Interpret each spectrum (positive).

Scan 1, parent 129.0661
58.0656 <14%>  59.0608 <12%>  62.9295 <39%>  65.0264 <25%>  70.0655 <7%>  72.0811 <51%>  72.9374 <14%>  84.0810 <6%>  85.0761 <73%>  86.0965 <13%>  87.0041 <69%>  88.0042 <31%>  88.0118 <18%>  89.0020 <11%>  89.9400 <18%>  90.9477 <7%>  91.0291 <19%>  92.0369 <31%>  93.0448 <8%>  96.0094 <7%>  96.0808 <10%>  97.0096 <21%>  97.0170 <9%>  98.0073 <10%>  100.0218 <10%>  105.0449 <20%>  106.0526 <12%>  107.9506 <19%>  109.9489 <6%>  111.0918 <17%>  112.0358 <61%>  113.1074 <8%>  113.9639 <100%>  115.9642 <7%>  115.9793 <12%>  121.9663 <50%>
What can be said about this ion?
Best ion formula, uncertain: C5H9N2O2+. Some main peaks are unassigned, so the spectrum may be mixed. RT 7.6 min.

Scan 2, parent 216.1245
60.0560 <12%>  81.0449 <19%> [C4H5N2+ (loss of C7H9N3)]  82.0526 <11%>  83.0605 <19%> [C4H7N2+ (loss of C7H7N3)]  93.0448 <13%> [C5H5N2+ (loss of C6H9N3)]  95.0604 <32%> [C5H7N2+ (loss of C6H7N3)]  97.0762 <16%> [C5H9N2+ (loss of C6H5N3)]  107.0606 <18%> [C6H7N2+ (loss of C5H7N3)]  109.0760 <16%> [C6H9N2+ (loss of C5H5N3)]  110.0714 <32%> [C5H8N3+ (loss of C6H6N2)]  111.0794 <18%>  122.0715 <21%> [C6H8N3+ (loss of C5H6N2)]  124.0871 <14%> [C6H10N3+ (loss of C5H4N2)]  133.0778 <13%>  134.0715 <69%> [C7H8N3+ (loss of C4H6N2)]  135.0683 <26%>  135.0807 <15%>  136.0764 <12%>  136.0889 <34%>  148.0870 <20%> [C8H10N3+ (loss of C3H4N2)]  149.0825 <26%> [C7H9N4+ (loss of C4H5N)]  150.1046 <11%>  158.0714 <19%> [C9H8N3+ (loss of C2H6N2)]  159.0667 <12%> [C8H7N4+ (loss of C3H7N)]  161.0844 <15%>  163.0979 <12%> [C8H11N4+ (loss of C3H3N)]  173.0823 <28%> [C9H9N4+ (loss of C2H5N)]  174.0916 <21%>  175.0980 <91%> [C9H11N4+ (loss of C2H3N)]  176.0946 <32%>  176.1080 <74%>  177.1030 <15%>  177.1153 <17%>  194.0207 <11%>  200.0961 <14%>  216.1246 <100%> [C11H14N5+ precursor]
Best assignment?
Composition C11H14N5+; not identified further. A better scan would help confirm this. RT 7.6 min.

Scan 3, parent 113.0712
54.0344 <17%> [C3H4N+ (loss of C2H5NO)]  55.0184 <2%>  55.0547 <5%> [C4H7+ (loss of CH2N2O)]  56.0500 <11%> [C3H6N+ (loss of C2H3NO)]  58.0656 <17%> [C3H8N+ (loss of C2HNO)]  59.0371 <3%>  59.0608 <3%>  60.0448 <17%> [C2H6NO+ (loss of C3H3N)]  68.0498 <7%> [C4H6N+ (loss of CH3NO)]  69.0702 <2%>  70.0291 <3%>  70.0529 <18%>  70.0654 <100%> [C4H8N+ (loss of HNCO)]  71.0368 <9%>  71.0606 <30%> [C3H7N2+ (loss of C2H2O)]  71.0687 <8%>  72.0446 <7%> [C3H6NO+ (loss of C2H3N)]  72.0810 <28%>  72.9374 <2%>  73.0763 <3%>  79.0544 <3%>  81.0448 <2%>  81.0575 <3%>  83.0605 <57%> [C4H7N2+ (loss of CH2O)]  84.0639 <3%>  85.0761 <23%> [C4H9N2+ (loss of CO)]  86.0601 <4%>  95.0604 <19%> [C5H7N2+ (loss of H2O)]  96.0447 <2%>  96.0808 <76%>  97.0761 <31%>  97.0840 <5%>  113.0713 <15%> [C5H9N2O+ precursor]
Best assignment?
C5H9N2O+; most likely C5H8N2O as [M+H]+. No structure assigned. RT 7.5 min.

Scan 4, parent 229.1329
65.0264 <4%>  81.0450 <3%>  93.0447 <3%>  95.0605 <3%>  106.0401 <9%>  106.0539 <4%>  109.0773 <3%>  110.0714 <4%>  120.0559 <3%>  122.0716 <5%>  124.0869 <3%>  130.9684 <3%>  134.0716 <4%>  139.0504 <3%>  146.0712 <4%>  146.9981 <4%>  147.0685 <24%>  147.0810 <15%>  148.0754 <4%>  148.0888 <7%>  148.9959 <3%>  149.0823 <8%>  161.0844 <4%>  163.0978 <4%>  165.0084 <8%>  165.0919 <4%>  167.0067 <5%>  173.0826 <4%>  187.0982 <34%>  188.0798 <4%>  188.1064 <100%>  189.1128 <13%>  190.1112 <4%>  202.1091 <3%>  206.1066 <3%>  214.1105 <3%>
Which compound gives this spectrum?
Candidate ion formulas, none certain: C14H17N2O+, score 0.64. Top candidate: [M+H]+ of C14H16N2O. Assuming C14H17N2O+: assigned ions: 188.1064 C12H14NO+, 147.0810 C10H11O+. RT 7.6 min.

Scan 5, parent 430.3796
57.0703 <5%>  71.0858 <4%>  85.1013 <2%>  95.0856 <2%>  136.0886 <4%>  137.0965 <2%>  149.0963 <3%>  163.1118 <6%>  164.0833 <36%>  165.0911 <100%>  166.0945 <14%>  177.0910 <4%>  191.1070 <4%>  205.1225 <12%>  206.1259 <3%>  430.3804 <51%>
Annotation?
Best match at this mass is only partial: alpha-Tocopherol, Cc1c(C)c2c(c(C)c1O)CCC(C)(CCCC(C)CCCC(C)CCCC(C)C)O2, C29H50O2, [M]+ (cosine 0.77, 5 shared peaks). Small ions: 57.0703 C4H9+. RT 7.5 min.

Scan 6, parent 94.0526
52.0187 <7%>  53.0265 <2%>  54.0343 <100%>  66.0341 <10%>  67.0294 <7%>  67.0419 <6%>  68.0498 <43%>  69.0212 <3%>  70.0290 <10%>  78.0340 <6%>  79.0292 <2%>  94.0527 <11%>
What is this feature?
Small ions: 78.0340 C5H4N+, 67.0294 C3H3N2+, 66.0341 C4H4N+, 54.0343 C3H4N+, 52.0187 C3H2N+. RT 7.5 min.

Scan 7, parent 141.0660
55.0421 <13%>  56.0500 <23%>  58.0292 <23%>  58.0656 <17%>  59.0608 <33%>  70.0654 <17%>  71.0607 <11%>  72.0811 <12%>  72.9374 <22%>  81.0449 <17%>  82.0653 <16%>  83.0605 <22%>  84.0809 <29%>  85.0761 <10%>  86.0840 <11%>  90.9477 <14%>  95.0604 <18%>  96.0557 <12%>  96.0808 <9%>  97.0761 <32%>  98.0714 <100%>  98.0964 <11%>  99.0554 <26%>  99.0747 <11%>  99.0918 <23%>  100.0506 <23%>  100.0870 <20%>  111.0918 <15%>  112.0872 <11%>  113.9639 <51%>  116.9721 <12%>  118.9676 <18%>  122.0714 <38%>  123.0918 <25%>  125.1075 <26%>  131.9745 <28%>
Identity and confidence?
C6H9N2O2+; most likely C6H8N2O2 as [M+H]+. No structure assigned. Some main peaks are unassigned, so the spectrum may be mixed. RT 7.6 min.

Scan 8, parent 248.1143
56.0500 <2%>  59.0609 <3%>  68.0498 <2%>  95.0604 <8%> [C5H7N2+ (loss of C6H7N3O2)]  97.0761 <3%>  109.0763 <2%>  110.0716 <5%> [C5H8N3+ (loss of C6H6N2O2)]  111.0920 <4%>  112.0871 <6%> [C5H10N3+ (loss of C6H4N2O2)]  113.9639 <4%>  120.0559 <7%> [C6H6N3+ (loss of C5H8N2O2)]  122.0714 <3%>  124.0873 <5%> [C6H10N3+ (loss of C5H4N2O2)]  131.9743 <3%>  134.0715 <2%>  136.0876 <3%>  137.0825 <58%> [C6H9N4+ (loss of C5H5NO2)]  138.0870 <4%>  138.1030 <2%>  157.0061 <9%>  161.0822 <100%> [C8H9N4+ (loss of C3H5NO2)]  162.0865 <10%>  163.0978 <2%>  165.0772 <10%> [C7H9N4O+ (loss of C4H5NO)]  179.0929 <79%> [C8H11N4O+ (loss of C3H3NO)]  180.0968 <8%>  202.1092 <6%> [C10H12N5+ (loss of CH2O2)]  207.0878 <10%> [C9H11N4O2+ (loss of C2H3N)]  220.1194 <27%> [C10H14N5O+ (loss of CO)]  221.1226 <4%>  223.0643 <3%>
What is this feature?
Best ion formula, uncertain: C11H14N5O2+. RT 7.6 min.

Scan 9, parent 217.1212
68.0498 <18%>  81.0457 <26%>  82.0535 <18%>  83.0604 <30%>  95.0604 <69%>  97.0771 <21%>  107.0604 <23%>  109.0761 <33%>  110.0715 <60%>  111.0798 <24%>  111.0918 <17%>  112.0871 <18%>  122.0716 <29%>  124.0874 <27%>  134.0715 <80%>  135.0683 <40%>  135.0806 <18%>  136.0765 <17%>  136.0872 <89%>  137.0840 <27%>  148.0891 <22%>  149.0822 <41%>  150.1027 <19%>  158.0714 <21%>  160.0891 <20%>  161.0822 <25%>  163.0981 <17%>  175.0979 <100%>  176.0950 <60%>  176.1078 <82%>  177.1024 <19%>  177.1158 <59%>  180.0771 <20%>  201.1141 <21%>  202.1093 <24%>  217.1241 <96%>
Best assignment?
Small ions: 111.0918 C6H11N2+, 109.0761 C6H9N2+, 97.0771 C5H9N2+, 95.0604 C5H7N2+, 83.0604 C4H7N2+, 81.0457 C4H5N2+, 68.0498 C4H6N+. RT 7.6 min.

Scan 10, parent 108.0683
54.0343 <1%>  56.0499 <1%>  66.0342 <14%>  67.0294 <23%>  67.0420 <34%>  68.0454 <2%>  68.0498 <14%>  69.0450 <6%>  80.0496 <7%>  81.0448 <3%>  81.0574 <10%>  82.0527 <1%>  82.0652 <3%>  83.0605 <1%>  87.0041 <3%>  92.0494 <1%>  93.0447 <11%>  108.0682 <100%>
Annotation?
Mass differences fit HCN to 81.0574. Small ions: 93.0447 C5H5N2+, 81.0448 C4H5N2+, 80.0496 C5H6N+, 69.0450 C3H5N2+, 68.0498 C4H6N+, 67.0294 C3H3N2+, 66.0342 C4H4N+. RT 7.7 min.

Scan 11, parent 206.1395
56.0499 <11%> [C3H6N+ (loss of C7H10N4)]  59.0608 <10%> [C2H7N2+ (loss of C8H9N3)]  83.0605 <14%> [C4H7N2+ (loss of C6H9N3)]  85.0761 <10%> [C4H9N2+ (loss of C6H7N3)]  95.0605 <26%> [C5H7N2+ (loss of C5H9N3)]  97.0761 <17%> [C5H9N2+ (loss of C5H7N3)]  109.0762 <17%> [C6H9N2+ (loss of C4H7N3)]  110.0715 <21%> [C5H8N3+ (loss of C5H8N2)]  111.0799 <10%>  111.0918 <19%> [C6H11N2+ (loss of C4H5N3)]  112.0871 <24%> [C5H10N3+ (loss of C5H6N2)]  113.9639 <13%>  122.0715 <22%> [C6H8N3+ (loss of C4H8N2)]  123.0806 <11%>  123.0932 <16%>  124.0872 <22%> [C6H10N3+ (loss of C4H6N2)]  134.0715 <13%> [C7H8N3+ (loss of C3H8N2)]  136.0874 <11%> [C7H10N3+ (loss of C3H6N2)]  137.0825 <100%> [C6H9N4+ (loss of C4H7N)]  148.0871 <24%> [C8H10N3+ (loss of C2H6N2)]  149.0841 <13%>  150.1046 <13%>  157.0060 <16%>  161.0822 <40%> [C8H9N4+ (loss of C2H7N)]  162.1048 <9%>  163.0977 <30%> [C8H11N4+ (loss of C2H5N)]  164.0954 <21%>  164.1206 <18%>  165.0774 <20%>  165.1158 <22%>  166.1109 <10%>  179.0929 <54%>  187.0979 <9%>  188.1063 <24%> [C10H12N4+•]  189.1135 <19%> [C10H13N4+ (loss of NH3)]  206.1434 <38%>
What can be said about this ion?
Best ion formula, uncertain: C10H16N5+. RT 7.6 min.

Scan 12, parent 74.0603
56.0500 <38%> [C3H6N+ (loss of H2O)]  57.0340 <3%> [C3H5O+ (loss of NH3)]  57.0450 <1%>  57.0533 <2%>  58.0292 <2%> [C2H4NO+ (loss of CH4)]  59.0370 <2%>  74.0603 <100%> [C3H8NO+ precursor]
Which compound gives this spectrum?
C3H8NO+; most likely C3H7NO as [M+H]+. No structure assigned. RT 7.5 min.
Candidates for C3H7NO [M+H]+, with the chance of each: Aminoacetone, CC(=O)CN: 0.42; Acetone oxime, CC(C)=NO: 0.06; N-Methylacetamide, CNC(C)=O: 0.03; 3-Aminopropanal, NCCC=O: 0.03; none of these: 0.46

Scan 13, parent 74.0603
56.0500 <50%> [C3H6N+ (loss of H2O)]  57.0339 <3%> [C3H5O+ (loss of NH3)]  57.0451 <2%>  57.0533 <2%>  58.0291 <2%>  74.0603 <100%> [C3H8NO+ precursor]
What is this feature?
C3H8NO+; most likely C3H7NO as [M+H]+. No structure assigned. RT 7.6 min.
Candidates for C3H7NO [M+H]+, with the chance of each: Aminoacetone, CC(=O)CN: 0.42; Acetone oxime, CC(C)=NO: 0.06; N-Methylacetamide, CNC(C)=O: 0.03; 3-Aminopropanal, NCCC=O: 0.03; none of these: 0.46

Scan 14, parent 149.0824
67.0294 <100%> [C3H3N2+ (loss of C4H6N2)]  68.0327 <4%>  68.0498 <4%>  69.0450 <2%>  81.0448 <2%>  107.0604 <5%> [C6H7N2+ (loss of CH2N2)]  108.0567 <3%>  108.0683 <13%> [C6H8N2+•]  109.0765 <6%> [C6H9N2+ (loss of CN2)]  110.0715 <4%>  111.0792 <6%>  122.0714 <4%> [C6H8N3+ (loss of HCN)]  124.0871 <2%>  149.0824 <11%> [C7H9N4+ precursor]
Identity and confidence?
C7H9N4+; most likely C7H8N4 as [M+H]+. No structure assigned. RT 7.5 min.
Candidates for C7H8N4 [M+H]+, with the chance of each: (2,6-dimethylpyrimidin-4-yl)cyanamide, Cc1cc(NC#N)nc(C)n1: 0.40; (4,6-Dimethylpyrimidin-2-yl)cyanamide, Cc1cc(C)nc(NC#N)n1: 0.14; 5,7-dimethyl-[1,2,4]triazolo[1,5-a]pyrimidine, Cc1cc(C)n2ncnc2n1: 0.10; none of these: 0.36

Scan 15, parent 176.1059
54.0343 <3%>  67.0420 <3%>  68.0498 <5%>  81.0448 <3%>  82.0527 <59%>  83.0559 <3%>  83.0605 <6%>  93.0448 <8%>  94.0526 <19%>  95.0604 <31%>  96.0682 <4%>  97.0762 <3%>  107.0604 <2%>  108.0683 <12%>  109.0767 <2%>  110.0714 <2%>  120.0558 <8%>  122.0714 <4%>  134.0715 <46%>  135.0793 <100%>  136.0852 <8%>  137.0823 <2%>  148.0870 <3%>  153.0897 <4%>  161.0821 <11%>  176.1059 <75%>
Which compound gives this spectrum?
Best ion formula, uncertain: C11H14NO+. The call may need more than this one scan. RT 7.4 min.

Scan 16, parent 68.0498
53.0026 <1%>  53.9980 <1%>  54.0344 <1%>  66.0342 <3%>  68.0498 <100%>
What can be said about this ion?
C4H6N+; most likely C4H5N as [M+H]+. No structure assigned. RT 7.6 min.

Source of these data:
Sample origin: Mus musculus
Instrument: Q-Exactive
Preparation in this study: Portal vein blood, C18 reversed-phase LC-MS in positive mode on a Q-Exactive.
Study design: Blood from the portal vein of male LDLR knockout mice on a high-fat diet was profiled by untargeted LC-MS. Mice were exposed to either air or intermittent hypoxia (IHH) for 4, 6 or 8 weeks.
Sample metadata: method: C18 reversed-phase, positive mode, Q-Exactive; genotype: LDLR knockout; material: portal vein blood; medium: high-fat diet
Data set: Mouse Blood Metabolites
Accession: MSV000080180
